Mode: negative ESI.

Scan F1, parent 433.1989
(59.0136 : 9)[C2H3O2-] (122.0604 : 25)[C7H8NO-] (124.0760 : 30)[C7H10NO-] (136.0397 : 11)[C7H6NO2-] (148.0398 : 53)[C8H6NO2-] (150.0555 : 12)[C8H8NO2-] (166.0505 : 14)[C8H8NO3-] (168.0663 : 12)[C8H10NO3-] (273.1251 : 34)[C15H17N2O3-] (291.1358 : 36)[C15H19N2O4-] (317.1146 : 12)[C16H17N2O5-] (335.1256 : 100)[C16H19N2O6- (C6H10O lost)] (336.1281 : 10) (433.2010 : 22)[precursor]
Ion C22H29N2O7-, likely [M-H]- of C22H30N2O7; structure open. CE 27.5.

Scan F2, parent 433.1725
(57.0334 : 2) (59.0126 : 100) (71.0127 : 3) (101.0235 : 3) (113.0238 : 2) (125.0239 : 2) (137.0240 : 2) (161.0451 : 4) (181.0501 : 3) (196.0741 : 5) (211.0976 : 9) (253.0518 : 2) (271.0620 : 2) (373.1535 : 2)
Ranked ion formulas (unconfirmed): C20H25N4O7- (score 0.50, explains 97%). The first would be C20H26N4O7 as [M-H]-. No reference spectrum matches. CE 27.5.

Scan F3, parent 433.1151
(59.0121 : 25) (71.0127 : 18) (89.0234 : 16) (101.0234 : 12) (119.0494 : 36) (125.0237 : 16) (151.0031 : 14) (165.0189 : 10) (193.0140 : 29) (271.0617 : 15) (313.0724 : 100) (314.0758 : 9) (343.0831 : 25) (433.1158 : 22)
Precursor loses C6H10O5 to 271.0617. Ranked ion formulas (unconfirmed): C22H17N4O6- (score 0.53, explains 91%). The first would be C22H18N4O6 as [M-H]-. If C22H17N4O6-: peaks explained: 343.0831 C19H11N4O3-, 193.0140 C9H5O5-, 165.0189 C8H5O4-, 125.0237 C6H5O3-, 119.0494 C8H7O-. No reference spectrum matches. CE 27.5.

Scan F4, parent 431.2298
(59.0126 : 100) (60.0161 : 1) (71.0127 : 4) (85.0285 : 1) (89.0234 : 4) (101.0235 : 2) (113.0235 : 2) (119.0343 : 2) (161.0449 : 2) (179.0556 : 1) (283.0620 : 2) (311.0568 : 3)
Ranked ion formulas (unconfirmed): C22H31N4O5- (score 0.40, explains 84%). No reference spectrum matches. CE 27.5.

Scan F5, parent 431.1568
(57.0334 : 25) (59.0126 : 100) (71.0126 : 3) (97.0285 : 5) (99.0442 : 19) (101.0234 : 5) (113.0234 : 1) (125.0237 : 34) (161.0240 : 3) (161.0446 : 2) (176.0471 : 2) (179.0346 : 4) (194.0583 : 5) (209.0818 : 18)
Ranked ion formulas (unconfirmed): C20H23N4O7- (score 0.50, explains 98%). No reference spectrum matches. CE 27.5.

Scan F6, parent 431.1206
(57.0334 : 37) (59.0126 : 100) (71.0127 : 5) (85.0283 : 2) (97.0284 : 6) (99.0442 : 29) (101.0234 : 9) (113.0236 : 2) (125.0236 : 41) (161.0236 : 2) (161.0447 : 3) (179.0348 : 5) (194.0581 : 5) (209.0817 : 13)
Ranked ion formulas (unconfirmed): C19H19N4O8- (score 0.37, explains 98%). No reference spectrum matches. CE 27.5.

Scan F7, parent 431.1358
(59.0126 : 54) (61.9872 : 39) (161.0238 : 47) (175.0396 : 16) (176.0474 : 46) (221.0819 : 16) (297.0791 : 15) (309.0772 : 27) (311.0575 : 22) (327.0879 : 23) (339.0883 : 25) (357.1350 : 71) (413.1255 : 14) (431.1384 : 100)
Precursor loses H2O to 413.1255, C2H2O3 to 357.1350. Ranked ion formulas (unconfirmed): C23H19N4O5- (score 0.69, explains 90%). If C23H19N4O5-: main product ions: 413.1255 C23H17N4O4-, 357.1350 C21H17N4O2-, 339.0883 C20H11N4O2-, 327.0879 C19H11N4O2-, 309.0772 C18H13O5-, 221.0819 C12H13O4-, 176.0474 C8H6N3O2-, 175.0396 C10H7O3-, 161.0238 C9H5O3-. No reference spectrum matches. CE 27.5.

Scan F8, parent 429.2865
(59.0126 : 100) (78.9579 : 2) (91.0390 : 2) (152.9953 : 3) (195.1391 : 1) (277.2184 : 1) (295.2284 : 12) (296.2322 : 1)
Ranked ion formulas (unconfirmed): C24H37N4O3- (score 0.32, explains 80%). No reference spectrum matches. CE 27.5.

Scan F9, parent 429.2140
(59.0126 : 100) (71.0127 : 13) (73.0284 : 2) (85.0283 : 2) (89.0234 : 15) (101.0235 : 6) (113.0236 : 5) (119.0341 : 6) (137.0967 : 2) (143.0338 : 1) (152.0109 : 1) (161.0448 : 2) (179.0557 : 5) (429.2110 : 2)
Ranked ion formulas (unconfirmed): C22H29N4O5- (score 0.46, explains 89%). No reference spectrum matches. CE 27.5.

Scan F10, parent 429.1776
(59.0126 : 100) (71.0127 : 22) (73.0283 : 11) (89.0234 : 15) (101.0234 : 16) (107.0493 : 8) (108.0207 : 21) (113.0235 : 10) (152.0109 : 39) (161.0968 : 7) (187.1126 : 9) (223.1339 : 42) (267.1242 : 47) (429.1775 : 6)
Precursor loses C6H10O5 to 267.1242. Fragments with one fitting formula: 108.0207 C4H2N3O-. Ranked ion formulas (unconfirmed): C21H25N4O6- (score 0.46, explains 92%). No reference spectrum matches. CE 27.5.

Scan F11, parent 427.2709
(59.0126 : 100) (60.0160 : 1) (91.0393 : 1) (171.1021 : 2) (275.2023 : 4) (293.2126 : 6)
Ranked ion formulas (unconfirmed): C24H35N4O3- (score 0.59, explains 94%). The first would be C24H36N4O3 as [M-H]-. If C24H35N4O3-: main product ions: 293.2126 C18H29O3-, 275.2023 C18H27O2-. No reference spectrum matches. CE 27.5.

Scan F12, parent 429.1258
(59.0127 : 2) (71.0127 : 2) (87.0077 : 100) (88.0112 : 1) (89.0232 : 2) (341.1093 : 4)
Ranked ion formulas (unconfirmed): C16H21N4O10- (score 0.54, explains 93%). The first would be C16H22N4O10 as [M-H]-. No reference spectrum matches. CE 27.5.

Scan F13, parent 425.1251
(323.0568 : 15)[C18H11O6-] (324.0623 : 3) (335.0570 : 10)[C19H11O6- (C4H10O2 lost)] (337.0722 : 3)[C19H13O6- (C4H8O2 lost)] (352.0955 : 5)[C20H16O6-•] (353.0669 : 11)[C19H13O7- (C4H8O lost)] (364.0958 : 5)[C21H16O6-•] (380.0907 : 5)[C21H16O7-•] (382.1062 : 3)[C21H18O7-•] (392.0911 : 9)[C22H16O7-•] (394.1062 : 3)[C22H18O7-•] (407.1135 : 4)[C23H19O7- (H2O lost)] (410.1016 : 16)[C22H18O8-•] (425.1251 : 100)[precursor]
Ion formula probably C23H21O8-. CE 27.5.

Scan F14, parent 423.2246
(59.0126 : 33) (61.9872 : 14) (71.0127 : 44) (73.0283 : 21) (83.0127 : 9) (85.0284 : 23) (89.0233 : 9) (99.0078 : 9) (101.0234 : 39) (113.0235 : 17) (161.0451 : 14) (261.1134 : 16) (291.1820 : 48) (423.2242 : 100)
Precursor loses C5H8O4 to 291.1820. Ranked ion formulas (unconfirmed): C20H31N4O6- (score 0.16, explains 90%). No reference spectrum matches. CE 27.5.

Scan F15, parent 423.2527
(78.9579 : 11) (110.9844 : 9)[CH4O4P-] (167.0110 : 11)[C4H8O5P-] (185.0216 : 2) (255.2332 : 100)[C16H31O2-] (256.2365 : 9) (423.2528 : 26)[precursor]
Tentatively CCCCCCCCCCCCCCCC(=O)OCC(O)COP(=O)(O)OC or a related isomer (C20H41O7P, [M-H]-). Likely class: Glycerophospholipids. CE 27.5.
Structure candidates for C20H41O7P [M-H]-, most likely first: CCCCCCCCCCCCCCCC(=O)OCC(O)COP(=O)(O)OC (0.56); CCCCCCCCCCCCCCCC(=O)OC(CO)COP(=O)(O)OC (in silico) (0.04); (2-methoxy-3-phosphonooxypropyl) hexadecanoate, CCCCCCCCCCCCCCCC(=O)OCC(COP(=O)(O)O)OC (0.04); not listed (0.36)

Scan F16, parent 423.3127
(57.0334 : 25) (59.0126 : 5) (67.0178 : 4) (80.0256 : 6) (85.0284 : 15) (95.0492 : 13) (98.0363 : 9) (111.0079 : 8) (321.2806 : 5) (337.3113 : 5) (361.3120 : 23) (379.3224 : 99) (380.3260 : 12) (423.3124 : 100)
Precursor loses CO2 to 379.3224. Fragments with one fitting formula: 98.0363 C3H4N3O-, 80.0256 C3H2N3-. Ranked ion formulas (unconfirmed): C25H43O5- (score 0.23, explains 38%). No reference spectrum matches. CE 27.5.

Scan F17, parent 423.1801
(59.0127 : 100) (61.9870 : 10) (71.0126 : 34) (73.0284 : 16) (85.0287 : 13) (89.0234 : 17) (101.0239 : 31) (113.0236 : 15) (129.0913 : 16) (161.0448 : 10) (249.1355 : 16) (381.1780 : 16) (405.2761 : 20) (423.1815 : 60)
Fragments with one fitting formula: 101.0239 C4H5O3-. Formula: undetermined. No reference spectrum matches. CE 27.5.

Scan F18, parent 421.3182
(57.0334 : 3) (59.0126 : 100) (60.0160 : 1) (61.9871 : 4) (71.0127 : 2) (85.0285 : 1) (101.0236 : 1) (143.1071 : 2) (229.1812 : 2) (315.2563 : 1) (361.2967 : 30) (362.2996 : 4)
Precursor loses C2H4O2 to 361.2967. Ranked ion formulas (unconfirmed): C23H41N4O3- (score 0.59, explains 83%). The first would be C23H42N4O3 as [M-H]-. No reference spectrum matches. CE 27.5.

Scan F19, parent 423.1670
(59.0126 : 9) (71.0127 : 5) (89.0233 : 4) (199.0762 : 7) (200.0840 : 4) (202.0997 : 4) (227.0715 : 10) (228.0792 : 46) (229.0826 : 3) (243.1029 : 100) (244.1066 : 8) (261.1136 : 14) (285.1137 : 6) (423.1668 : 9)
Precursor loses C6H10O5 to 261.1136. Ranked ion formulas (unconfirmed): C22H23N4O5- (score 0.53, explains 100%). The first would be C22H24N4O5 as [M-H]-. If C22H23N4O5-: main product ions: 261.1136 C15H17O4-, 243.1029 C15H15O3-, 227.0715 C14H11O3-, 199.0762 C13H11O2-. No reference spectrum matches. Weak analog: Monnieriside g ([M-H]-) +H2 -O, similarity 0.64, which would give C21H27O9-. CE 27.5.

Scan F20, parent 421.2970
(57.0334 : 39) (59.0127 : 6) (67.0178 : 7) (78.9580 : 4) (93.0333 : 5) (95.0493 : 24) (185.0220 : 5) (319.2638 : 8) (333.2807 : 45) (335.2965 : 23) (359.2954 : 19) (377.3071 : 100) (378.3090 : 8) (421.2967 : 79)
Precursor loses CO2 to 377.3071, C3H2O3 to 335.2965. Formula: undetermined. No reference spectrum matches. CE 27.5.

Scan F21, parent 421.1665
(78.9579 : 3) (107.0493 : 3) (109.0650 : 4)[C7H9O-] (133.0289 : 4) (152.9950 : 4) (161.0239 : 32)[C9H5O3-] (162.0681 : 5) (185.0219 : 3) (190.0632 : 3) (215.1441 : 16)[C15H19O-] (231.1389 : 4) (259.1344 : 100)[C16H19O3-] (260.1376 : 8) (421.1665 : 48)[precursor]
Ion formula probably C25H25O6-. CE 27.5.

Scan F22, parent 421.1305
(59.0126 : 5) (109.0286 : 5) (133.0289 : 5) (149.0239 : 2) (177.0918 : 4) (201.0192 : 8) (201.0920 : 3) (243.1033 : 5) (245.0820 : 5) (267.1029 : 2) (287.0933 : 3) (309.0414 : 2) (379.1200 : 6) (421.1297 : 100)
Precursor loses C2H2O to 379.1200. Formula: undetermined. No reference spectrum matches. CE 27.5.

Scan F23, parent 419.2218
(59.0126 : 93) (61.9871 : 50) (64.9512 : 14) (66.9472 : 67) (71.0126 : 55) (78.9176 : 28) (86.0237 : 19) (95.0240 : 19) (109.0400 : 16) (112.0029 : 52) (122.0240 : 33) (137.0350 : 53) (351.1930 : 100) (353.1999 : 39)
Ion formula probably C19H35N2O6S-. CE 27.5.

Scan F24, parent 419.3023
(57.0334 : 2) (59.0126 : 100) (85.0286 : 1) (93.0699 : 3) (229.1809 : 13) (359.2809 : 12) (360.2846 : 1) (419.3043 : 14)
Precursor loses C2H4O2 to 359.2809. Ranked ion formulas (unconfirmed): C23H39N4O3- (score 0.54, explains 87%). The first would be C23H40N4O3 as [M-H]-. If C23H39N4O3-: peaks explained: 359.2809 C21H35N4O-, 229.1809 C13H25O3-. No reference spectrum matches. CE 27.5.

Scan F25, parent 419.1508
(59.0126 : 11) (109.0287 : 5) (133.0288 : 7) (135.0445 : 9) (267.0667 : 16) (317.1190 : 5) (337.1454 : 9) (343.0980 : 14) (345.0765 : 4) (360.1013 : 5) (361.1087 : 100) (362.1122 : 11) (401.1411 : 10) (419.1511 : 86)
Formula: undetermined. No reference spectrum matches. CE 27.5.

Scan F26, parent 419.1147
(59.0127 : 2) (109.0288 : 3)[C6H5O2-] (121.0291 : 2)[C7H5O2-] (133.0287 : 2) (149.0236 : 2) (199.0761 : 8) (223.0765 : 2) (241.0877 : 2) (267.0671 : 6) (337.1092 : 2)[C21H13N4O- (C4H2O2 lost)] (376.0955 : 4)[C23H12N4O2-•] (377.1035 : 4)[C23H13N4O2- (C2H2O lost)] (391.1194 : 9)[C24H15N4O2- (CO lost)] (419.1143 : 100)[precursor]
Ion formula probably C25H15N4O3-. CE 27.5.
Structure candidates for C25H16N4O3 [M-H]-, most likely first: Cc1ccc(-c2nc3[nH]c(=O)c(-c4ncco4)cc3cc2-c2ccc3ncccc3c2)o1 (0.29); Cc1ccc(-c2nc3[nH]cc(-c4ncco4)c(=O)c3cc2-c2ccc3ncccc3c2)o1 (0.17); not listed (0.54)

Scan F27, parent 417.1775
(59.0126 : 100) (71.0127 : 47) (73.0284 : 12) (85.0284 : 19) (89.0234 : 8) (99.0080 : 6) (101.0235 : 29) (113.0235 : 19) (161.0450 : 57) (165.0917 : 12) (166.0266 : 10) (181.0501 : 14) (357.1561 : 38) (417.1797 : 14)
Ion formula probably C19H29O10-. The call may need more than this one scan. CE 27.5.

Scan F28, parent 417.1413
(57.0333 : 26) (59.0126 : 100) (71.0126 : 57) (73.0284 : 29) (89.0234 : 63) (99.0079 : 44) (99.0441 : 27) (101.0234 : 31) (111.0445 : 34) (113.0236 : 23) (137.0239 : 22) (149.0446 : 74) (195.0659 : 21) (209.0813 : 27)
Ranked ion formulas (unconfirmed): C19H21N4O7- (score 0.43, explains 93%). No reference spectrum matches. CE 27.5.

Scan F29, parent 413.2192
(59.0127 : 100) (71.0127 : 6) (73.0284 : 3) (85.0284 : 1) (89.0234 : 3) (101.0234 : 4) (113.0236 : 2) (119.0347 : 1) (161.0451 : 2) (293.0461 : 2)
Ranked ion formulas (unconfirmed): C22H29N4O4- (score 0.55, explains 89%). The first would be C22H30N4O4 as [M-H]-. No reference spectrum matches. CE 27.5.

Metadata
Study organism: Ormosia hosiei
MS platform: Q Exactive
Study: Reference metabolome of Ormosia hosiei, several tissues, redundant spectra removed
